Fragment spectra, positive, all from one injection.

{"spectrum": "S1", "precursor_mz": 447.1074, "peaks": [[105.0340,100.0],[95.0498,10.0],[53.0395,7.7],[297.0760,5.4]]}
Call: Ion formula probably C25H19O8+. Collision energy 27.5.
Assigned peaks: 297.0760 C17H13O5+ (loss of C8H6O3); 105.0340 C7H5O+; 95.0498 C6H7O+; 53.0395 C4H5+

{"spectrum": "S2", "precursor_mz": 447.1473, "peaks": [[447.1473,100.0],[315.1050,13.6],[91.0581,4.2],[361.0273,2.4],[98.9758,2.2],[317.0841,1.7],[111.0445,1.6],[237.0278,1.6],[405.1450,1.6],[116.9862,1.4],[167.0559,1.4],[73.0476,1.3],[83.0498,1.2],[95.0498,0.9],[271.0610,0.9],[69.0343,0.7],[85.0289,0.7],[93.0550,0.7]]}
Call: Ion formula probably C17H28NaO12+. Collision energy 27.5.
Assigned peaks: 447.1473 precursor; 317.0841 C11H18NaO9+ (loss of C6H10O3); 315.1050 C12H20NaO8+ (loss of C5H8O4); 167.0559 C5H11O6+; 111.0445 C6H7O2+; 95.0498 C6H7O+; 93.0550 C3H9O3+; 85.0289 C4H5O2+; 83.0498 C5H7O+; 69.0343 C4H5O+

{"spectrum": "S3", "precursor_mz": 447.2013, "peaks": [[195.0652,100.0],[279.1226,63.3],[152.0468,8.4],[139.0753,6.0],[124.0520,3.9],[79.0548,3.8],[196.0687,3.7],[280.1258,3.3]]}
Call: Tentatively COc1cc(C(=O)C(C)C(C)C(=O)c2cc(OC)c(OC)c(OC)c2)cc(OC)c1OC (C24H30O8, [M+H]+). Collision energy 27.5.
Assigned peaks: 279.1226 C15H19O5+ (loss of C9H12O3); 195.0652 C10H11O4+; 139.0753 C8H11O2+
Structure candidates for C24H30O8 [M+H]+, most likely first: COc1cc(C(=O)C(C)C(C)C(=O)c2cc(OC)c(OC)c(OC)c2)cc(OC)c1OC 63%; not listed 37%

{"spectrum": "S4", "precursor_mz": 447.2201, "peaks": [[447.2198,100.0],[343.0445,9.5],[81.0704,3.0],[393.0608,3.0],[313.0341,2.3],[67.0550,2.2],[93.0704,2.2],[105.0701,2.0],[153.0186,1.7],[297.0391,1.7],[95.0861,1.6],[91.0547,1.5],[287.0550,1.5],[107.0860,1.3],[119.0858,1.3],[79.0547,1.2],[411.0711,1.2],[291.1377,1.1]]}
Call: Small ions: 119.0858 C9H11+, 107.0860 C8H11+, 105.0701 C8H9+, 95.0861 C7H11+, 93.0704 C7H9+, 91.0547 C7H7+, 81.0704 C6H9+, 79.0547 C6H7+. Collision energy 27.5.

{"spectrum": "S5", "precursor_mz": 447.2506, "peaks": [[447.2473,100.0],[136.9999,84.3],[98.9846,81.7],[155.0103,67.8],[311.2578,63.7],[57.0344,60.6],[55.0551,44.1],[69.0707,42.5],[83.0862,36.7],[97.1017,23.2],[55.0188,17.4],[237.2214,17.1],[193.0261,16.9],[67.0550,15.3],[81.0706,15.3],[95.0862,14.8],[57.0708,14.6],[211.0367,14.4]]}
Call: Small ions: 97.1017 C7H13+, 95.0862 C7H11+. Ranked ion formulas (unconfirmed): C22H40O7P+ (score 0.26, explains 57%). Collision energy 27.5.

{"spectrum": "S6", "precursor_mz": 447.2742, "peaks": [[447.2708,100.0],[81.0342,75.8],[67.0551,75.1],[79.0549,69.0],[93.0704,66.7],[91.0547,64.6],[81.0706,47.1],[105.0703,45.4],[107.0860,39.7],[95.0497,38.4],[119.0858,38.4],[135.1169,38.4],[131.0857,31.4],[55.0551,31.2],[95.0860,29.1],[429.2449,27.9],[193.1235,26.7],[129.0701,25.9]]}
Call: Small ions: 135.1169 C10H15+, 131.0857 C10H11+, 129.0701 C10H9+, 119.0858 C9H11+, 107.0860 C8H11+, 105.0703 C8H9+, 95.0860 C7H11+, 95.0497 C6H7O+, 93.0704 C7H9+, 91.0547 C7H7+. Collision energy 27.5.

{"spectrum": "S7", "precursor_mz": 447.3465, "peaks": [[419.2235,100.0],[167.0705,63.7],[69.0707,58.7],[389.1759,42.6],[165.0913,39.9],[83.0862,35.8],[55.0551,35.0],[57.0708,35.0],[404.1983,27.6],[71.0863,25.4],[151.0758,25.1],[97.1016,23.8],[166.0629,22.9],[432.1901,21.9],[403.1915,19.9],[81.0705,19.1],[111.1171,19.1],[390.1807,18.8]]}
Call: Ion formula probably C28H47O4+. Collision energy 27.5.
Assigned peaks: 167.0705 C9H11O3+; 166.0629 C9H10O3+•; 165.0913 C10H13O2+; 151.0758 C9H11O2+; 111.1171 C8H15+; 97.1016 C7H13+; 83.0862 C6H11+; 81.0705 C6H9+; 71.0863 C5H11+; 69.0707 C5H9+; 57.0708 C4H9+; 55.0551 C4H7+

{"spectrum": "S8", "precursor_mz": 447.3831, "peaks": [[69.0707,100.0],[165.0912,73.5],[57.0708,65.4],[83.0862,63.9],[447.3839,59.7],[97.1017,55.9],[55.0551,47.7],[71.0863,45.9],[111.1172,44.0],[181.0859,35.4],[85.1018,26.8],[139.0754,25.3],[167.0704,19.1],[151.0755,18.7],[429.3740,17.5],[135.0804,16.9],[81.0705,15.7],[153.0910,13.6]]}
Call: Likely formula C29H50O3 ([M+H]+, ion C29H51O3+). Class: Prenol lipids. Collision energy 27.5.
Assigned peaks: 447.3839 precursor; 429.3740 C29H49O2+ (loss of H2O); 181.0859 C10H13O3+; 167.0704 C9H11O3+; 165.0912 C10H13O2+; 153.0910 C9H13O2+; 151.0755 C9H11O2+; 139.0754 C8H11O2+; 135.0804 C9H11O+; 111.1172 C8H15+; 97.1017 C7H13+; 85.1018 C6H13+; 83.0862 C6H11+; 81.0705 C6H9+; 71.0863 C5H11+; 69.0707 C5H9+; 57.0708 C4H9+; 55.0551 C4H7+
Structure candidates for C29H50O3 [M+H]+, most likely first: Tocopherylquinone, CC1=C(C)C(=O)C(CCC(C)(O)CCCC(C)CCCC(C)CCCC(C)C)=C(C)C1=O 30%; Cc1c(O)c(C)c2c(c1CO)OC(C)(CCCC(C)CCCC(C)CCCC(C)C)CC2 16%; CC1=C(C)C2(O)OC(C)(CCCC(C)CCCC(C)CCCC(C)C)CCC2=C(C)C1=O 10%; CC1=C(C)C2=C(CCC(C)(CCCC(C)CCCC(C)CCCC(C)C)O2)C(C)(O)C1=O 7%; Cc1c(C)c2c(c(C)c1OO)CCC(C)(CCCC(C)CCCC(C)CCCC(C)C)O2 6%; not listed 31%

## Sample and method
Study organism: Schisandra chinensis
Mass spectrometer: Q Exactive
Title: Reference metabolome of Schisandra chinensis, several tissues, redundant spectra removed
